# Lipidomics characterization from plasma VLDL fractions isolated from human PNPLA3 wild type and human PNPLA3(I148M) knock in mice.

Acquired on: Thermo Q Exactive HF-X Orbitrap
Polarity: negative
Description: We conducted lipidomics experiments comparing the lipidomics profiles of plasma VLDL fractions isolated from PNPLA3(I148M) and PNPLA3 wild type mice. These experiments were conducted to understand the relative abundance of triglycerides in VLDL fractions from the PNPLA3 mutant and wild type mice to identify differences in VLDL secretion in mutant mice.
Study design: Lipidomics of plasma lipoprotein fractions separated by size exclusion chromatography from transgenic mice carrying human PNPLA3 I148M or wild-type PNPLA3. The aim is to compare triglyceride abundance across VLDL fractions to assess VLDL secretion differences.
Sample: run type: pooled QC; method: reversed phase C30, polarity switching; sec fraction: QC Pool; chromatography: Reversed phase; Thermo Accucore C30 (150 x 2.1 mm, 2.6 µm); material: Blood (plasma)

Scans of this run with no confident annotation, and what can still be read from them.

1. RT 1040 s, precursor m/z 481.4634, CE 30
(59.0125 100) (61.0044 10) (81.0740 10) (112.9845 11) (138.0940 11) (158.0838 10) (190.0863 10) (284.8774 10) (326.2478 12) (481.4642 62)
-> The ion is C31H61O3-. This scan alone may not settle the call.

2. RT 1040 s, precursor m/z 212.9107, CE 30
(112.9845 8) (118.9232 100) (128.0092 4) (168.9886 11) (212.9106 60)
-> Reads as inorganic or metal-containing ion. Estimated probability 0.80.

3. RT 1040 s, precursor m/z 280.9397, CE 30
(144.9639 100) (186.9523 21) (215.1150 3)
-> Reads as inorganic or metal-containing ion. Estimated probability 0.80. The spectrum may be mixed.

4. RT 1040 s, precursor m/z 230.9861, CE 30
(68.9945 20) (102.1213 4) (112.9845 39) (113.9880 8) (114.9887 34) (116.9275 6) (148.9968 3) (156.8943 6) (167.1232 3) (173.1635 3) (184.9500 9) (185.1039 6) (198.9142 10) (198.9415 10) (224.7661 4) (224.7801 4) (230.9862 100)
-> Reads as inorganic or metal-containing ion. Estimated probability 0.80.

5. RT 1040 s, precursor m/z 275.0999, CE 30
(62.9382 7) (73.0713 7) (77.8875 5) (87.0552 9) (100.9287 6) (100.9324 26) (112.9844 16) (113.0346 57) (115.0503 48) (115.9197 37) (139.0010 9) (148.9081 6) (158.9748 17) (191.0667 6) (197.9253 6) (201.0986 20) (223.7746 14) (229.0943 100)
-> Tentative composition C9H15N4O6-. Estimated probability 0.64.
Peak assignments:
  229.0943 C8H13N4O4-
  201.0986 C7H13N4O3-
  191.0667 C6H11N2O5-
  115.0503 C4H7N2O2-
  113.0346 C4H5N2O2-

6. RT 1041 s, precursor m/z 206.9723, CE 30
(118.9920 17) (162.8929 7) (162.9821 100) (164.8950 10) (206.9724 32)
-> Reads as inorganic or metal-containing ion. Estimated probability 0.80.

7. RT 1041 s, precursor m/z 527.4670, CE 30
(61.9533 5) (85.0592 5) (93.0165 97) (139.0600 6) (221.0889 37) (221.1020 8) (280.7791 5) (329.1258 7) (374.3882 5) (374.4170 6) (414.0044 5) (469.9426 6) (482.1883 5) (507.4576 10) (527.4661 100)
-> The ion is C32H63O5-. This ion alone may not settle the call. Much of the strong signal is not assigned to this ion.

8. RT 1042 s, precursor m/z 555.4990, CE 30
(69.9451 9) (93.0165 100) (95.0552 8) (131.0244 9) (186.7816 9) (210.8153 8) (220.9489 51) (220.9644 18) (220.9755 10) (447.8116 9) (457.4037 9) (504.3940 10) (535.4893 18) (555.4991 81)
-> Tentative composition C34H67O5-. This ion alone may not settle the call. Much of the strong signal is not assigned to this ion.

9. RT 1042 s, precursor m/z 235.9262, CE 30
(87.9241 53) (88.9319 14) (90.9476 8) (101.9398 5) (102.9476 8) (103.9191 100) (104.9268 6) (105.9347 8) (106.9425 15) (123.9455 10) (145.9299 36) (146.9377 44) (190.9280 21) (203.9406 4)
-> Reads as inorganic or metal-containing ion. Estimated probability 0.80.

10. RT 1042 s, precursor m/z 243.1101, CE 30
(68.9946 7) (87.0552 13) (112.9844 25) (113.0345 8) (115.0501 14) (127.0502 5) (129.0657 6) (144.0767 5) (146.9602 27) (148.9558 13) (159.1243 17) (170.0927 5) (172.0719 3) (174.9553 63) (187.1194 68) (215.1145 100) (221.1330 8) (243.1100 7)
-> Likely magnesium adduct ion: MgC11H15N4O-. Estimated probability 0.50.

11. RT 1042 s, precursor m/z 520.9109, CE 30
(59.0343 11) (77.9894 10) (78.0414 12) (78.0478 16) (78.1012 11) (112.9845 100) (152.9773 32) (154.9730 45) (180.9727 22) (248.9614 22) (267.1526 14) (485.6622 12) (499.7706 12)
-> Reads as inorganic or metal-containing ion. Estimated probability 0.80.

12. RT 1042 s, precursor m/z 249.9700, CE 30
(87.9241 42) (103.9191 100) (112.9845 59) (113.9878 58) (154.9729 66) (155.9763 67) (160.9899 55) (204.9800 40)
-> Reads as inorganic or metal-containing ion. Estimated probability 0.80. The spectrum may be mixed.

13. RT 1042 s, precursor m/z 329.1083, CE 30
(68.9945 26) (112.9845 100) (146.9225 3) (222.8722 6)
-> Likely formula C8H16N4O3 ([M+CF3COO]-, ion C10H16F3N4O5-). This ion alone may not settle the call. Estimated probability 0.82.
Peak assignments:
  112.9845 C2F3O2-

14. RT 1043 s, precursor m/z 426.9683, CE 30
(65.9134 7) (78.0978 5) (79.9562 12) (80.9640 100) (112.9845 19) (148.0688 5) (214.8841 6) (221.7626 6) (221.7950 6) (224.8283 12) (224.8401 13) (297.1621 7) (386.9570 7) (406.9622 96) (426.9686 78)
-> Reads as inorganic or metal-containing ion. Estimated probability 0.80.

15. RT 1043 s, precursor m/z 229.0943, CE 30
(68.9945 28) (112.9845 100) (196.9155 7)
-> Tentative composition C8H13N4O4-. This ion alone may not settle the call. Much of the strong signal is not assigned to this ion. The spectrum may be mixed.
